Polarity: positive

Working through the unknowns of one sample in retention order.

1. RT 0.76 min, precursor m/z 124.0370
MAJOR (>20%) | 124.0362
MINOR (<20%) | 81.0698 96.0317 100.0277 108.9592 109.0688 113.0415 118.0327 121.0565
Ion formula probably C4H7NNaO2+. A better scan would help confirm this.

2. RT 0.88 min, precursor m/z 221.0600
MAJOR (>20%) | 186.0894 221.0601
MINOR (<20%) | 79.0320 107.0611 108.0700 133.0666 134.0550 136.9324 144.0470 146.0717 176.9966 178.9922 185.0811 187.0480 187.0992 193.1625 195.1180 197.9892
Likely formula C10H9ClN4 ([M+H]+, ion C10H10ClN4+). A better scan would help confirm this. Confidence 0.83.
Peak assignments: m/z 221.0601 C10H10ClN4+ (precursor) | m/z 186.0894 C10H10N4+• | m/z 185.0811 C10H9N4+ (loss of HCl) | m/z 146.0717 C8H8N3+ (loss of C2H2ClN) | m/z 107.0611 C6H7N2+ (loss of C4H3ClN2)
Ranked candidates for C10H9ClN4 [M+H]+: 4-N-(6-chloropyridazin-3-yl)benzene-1,4-diamine, Nc1ccc(Nc2ccc(Cl)nn2)cc1 (7%) | Nc1ccc(Nc2nccc(Cl)n2)cc1 (in silico) (6%) | something else (87%)

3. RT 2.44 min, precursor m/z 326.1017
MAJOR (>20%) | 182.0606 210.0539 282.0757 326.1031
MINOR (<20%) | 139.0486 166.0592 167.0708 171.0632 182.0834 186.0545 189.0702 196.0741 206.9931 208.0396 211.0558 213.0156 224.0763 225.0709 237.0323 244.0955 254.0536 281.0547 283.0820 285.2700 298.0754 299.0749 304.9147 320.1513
Composition C18H16NO5+; not identified further. A better scan would help confirm this.

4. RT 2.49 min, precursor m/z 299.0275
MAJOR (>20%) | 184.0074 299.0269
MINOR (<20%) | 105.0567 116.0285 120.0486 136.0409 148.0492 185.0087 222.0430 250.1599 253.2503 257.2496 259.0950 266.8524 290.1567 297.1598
Likely formula C10H10N4O3S2 ([M+H]+, ion C10H11N4O3S2+).

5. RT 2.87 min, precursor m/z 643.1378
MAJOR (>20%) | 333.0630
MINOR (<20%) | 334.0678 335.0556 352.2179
Ion formula probably C24H28N8NaO8S2+. Confidence 0.79.

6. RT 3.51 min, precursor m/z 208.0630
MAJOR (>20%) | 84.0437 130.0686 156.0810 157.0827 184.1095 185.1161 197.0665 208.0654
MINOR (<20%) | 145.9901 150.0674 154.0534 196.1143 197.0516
Small ions: 84.0437 C4H6NO+. Possible markers: 84.0437 (glutamate or glutamine fragment). No formula scored well. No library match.

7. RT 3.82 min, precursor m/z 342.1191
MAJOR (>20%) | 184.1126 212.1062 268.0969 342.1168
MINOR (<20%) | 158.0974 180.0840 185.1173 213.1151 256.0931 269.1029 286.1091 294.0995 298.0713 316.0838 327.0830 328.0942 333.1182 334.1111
Likely metal adduct ion. Confidence 0.51.

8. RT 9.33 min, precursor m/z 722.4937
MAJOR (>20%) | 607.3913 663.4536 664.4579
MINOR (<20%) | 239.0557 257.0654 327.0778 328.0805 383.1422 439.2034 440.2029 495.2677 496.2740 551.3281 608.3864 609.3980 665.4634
Ion formula probably C44H69NO5P+. Confidence 0.58.
Peak assignments: m/z 663.4536 C42H64O4P+ (loss of C2H5NO) | m/z 608.3864 C37H55NO4P+ (loss of C7H14O) | m/z 607.3913 C38H56O4P+ (loss of C6H13NO) | m/z 551.3281 C34H48O4P+ (loss of C10H21NO) | m/z 495.2677 C30H40O4P+ | m/z 439.2034 C26H32O4P+ | m/z 327.0778 C18H16O4P+
